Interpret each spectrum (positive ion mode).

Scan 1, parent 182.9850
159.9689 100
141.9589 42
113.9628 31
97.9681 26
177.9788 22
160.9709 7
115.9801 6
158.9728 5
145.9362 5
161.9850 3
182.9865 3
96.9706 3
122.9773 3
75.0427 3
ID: Reads as inorganic or metal-containing ion. Estimated probability 0.80. RT 14.8 min.

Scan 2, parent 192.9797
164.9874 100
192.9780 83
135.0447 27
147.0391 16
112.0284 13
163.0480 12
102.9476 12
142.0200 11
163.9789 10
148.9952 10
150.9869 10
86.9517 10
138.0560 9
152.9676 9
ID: Reads as inorganic or metal-containing ion. A better scan would help confirm this. Estimated probability 0.78. RT 14.9 min.

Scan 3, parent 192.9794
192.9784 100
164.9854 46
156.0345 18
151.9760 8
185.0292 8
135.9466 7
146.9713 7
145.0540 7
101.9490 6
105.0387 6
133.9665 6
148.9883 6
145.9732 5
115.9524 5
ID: Reads as inorganic or metal-containing ion. Estimated probability 0.65. RT 14.9 min.

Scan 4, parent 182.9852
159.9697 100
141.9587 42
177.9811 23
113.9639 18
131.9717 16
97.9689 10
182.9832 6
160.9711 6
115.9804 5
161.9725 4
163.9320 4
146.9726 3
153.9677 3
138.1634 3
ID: Reads as inorganic or metal-containing ion. Estimated probability 0.80. RT 14.8 min.

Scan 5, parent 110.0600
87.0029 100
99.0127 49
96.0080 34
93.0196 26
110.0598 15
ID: Ion formula probably C6H8NO+. Much of the strong signal is not assigned to this ion. RT 14.9 min.

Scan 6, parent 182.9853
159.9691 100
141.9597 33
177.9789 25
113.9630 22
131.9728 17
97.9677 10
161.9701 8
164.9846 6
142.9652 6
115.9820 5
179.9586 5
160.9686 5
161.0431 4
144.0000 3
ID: Reads as inorganic or metal-containing ion. Estimated probability 0.80. RT 14.8 min.

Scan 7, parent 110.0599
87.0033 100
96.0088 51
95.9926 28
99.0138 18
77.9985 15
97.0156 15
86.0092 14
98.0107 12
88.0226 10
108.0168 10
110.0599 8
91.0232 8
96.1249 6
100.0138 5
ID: Ion formula probably C6H8NO+. A better scan would help confirm this. Much of the strong signal is not assigned to this ion. RT 14.7 min.

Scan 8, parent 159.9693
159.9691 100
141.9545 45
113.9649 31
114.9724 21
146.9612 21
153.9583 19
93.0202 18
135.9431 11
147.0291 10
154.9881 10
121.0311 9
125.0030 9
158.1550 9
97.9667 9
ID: Reads as inorganic or metal-containing ion. Estimated probability 0.80. RT 14.7 min.

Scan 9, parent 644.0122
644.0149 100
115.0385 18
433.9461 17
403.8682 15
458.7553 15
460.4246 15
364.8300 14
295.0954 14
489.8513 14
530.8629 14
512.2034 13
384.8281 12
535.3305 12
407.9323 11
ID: Reads as inorganic or metal-containing ion. Estimated probability 0.65. RT 14.7 min.

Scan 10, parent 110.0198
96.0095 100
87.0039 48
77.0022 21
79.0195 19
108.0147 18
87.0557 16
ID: Likely magnesium adduct ion: MgC2H7O2Na+. A better scan would help confirm this. Estimated probability 0.80. RT 14.7 min.

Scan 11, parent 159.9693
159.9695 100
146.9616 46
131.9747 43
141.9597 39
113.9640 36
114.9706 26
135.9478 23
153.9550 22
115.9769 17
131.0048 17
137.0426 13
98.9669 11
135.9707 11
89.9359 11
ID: Reads as inorganic or metal-containing ion. Estimated probability 0.80. RT 14.7 min.

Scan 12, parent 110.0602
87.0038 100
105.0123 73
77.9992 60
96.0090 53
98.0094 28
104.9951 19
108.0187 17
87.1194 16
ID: Not annotated. RT 14.8 min.

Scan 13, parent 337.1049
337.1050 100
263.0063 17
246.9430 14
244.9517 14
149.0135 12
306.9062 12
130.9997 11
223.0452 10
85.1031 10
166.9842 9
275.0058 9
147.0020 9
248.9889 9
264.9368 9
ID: Ion formula probably C18H18NaO5+. Another ion of the same compound would help confirm this. RT 14.8 min.

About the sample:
Organism: Mus musculus
Mass spectrometer: maXis
Treatment: poly I:C, Streptococcus
Material: liver
Data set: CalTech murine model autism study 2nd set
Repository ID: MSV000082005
